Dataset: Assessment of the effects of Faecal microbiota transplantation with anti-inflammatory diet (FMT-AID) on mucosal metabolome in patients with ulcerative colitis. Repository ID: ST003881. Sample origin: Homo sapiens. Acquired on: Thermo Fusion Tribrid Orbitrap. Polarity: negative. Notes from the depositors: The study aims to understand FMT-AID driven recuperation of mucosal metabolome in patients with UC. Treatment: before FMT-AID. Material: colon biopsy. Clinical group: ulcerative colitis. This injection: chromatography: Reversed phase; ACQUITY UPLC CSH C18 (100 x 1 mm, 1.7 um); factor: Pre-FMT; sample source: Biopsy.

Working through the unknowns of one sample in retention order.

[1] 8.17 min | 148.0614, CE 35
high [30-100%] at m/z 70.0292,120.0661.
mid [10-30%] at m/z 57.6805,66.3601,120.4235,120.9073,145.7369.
Tentative composition C5H10NO4-.
Peak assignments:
  70.0292 C3H4NO- (loss of C2H6O3)
  120.0661 C4H10NO3- (loss of CO)

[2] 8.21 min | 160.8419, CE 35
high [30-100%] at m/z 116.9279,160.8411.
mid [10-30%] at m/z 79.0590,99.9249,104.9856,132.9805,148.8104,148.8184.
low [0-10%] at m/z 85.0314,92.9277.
Reads as inorganic or metal-containing ion. The spectrum may be mixed.

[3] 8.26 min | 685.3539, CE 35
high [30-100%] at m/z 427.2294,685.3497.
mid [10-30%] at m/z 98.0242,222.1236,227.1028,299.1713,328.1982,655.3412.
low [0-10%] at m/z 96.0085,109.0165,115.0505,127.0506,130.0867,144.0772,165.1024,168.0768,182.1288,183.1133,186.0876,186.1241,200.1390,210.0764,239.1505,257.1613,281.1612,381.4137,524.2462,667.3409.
Neutral losses: CH2O to 655.3412. No confident formula. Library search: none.
